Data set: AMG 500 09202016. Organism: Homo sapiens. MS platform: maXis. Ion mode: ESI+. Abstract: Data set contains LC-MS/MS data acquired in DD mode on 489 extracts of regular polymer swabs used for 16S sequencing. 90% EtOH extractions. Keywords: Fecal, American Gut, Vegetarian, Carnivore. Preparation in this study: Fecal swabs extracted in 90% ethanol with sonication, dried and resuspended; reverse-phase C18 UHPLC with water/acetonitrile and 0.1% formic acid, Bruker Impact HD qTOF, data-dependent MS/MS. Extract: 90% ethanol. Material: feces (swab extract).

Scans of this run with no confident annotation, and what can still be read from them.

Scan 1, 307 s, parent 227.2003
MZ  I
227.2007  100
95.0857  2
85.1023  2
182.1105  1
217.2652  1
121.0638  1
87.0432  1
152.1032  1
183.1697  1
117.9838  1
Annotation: Tentative composition C14H27O2+.

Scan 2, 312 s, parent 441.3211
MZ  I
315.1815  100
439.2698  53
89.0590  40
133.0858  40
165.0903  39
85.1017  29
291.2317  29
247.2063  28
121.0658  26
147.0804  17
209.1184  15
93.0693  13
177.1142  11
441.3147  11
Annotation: Tentatively CCCCCCC(C)(C)c1ccc(OCCOCCOCCOCCOCCO)cc1 or a related isomer (C25H44O6, [M+H]+). Estimated probability 0.50.
Peaks:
  85.1017: C6H13+
  93.0693: C7H9+
  121.0658: C8H9O+
  147.0804: C10H11O+
  165.0903: C10H13O2+
  209.1184: C12H17O3+
  247.2063: C17H27O+ (C8H18O5 lost)
  291.2317: C19H31O2+ (C6H14O4 lost)
  315.1815: C16H27O6+ (C9H18 lost)
Candidates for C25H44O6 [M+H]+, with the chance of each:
  0.21 CCCCCCC(C)(C)c1ccc(OCCOCCOCCOCCOCCO)cc1
  0.12 CCCCCCCCCc1ccc(OCCOCCOCCOCCOCCO)cc1
  0.67 none of these

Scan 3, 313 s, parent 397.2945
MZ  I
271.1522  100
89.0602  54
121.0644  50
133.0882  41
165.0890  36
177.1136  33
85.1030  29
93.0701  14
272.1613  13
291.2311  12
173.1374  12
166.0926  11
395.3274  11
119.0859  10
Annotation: Tentative composition C23H41O5+. A better scan would help confirm this.
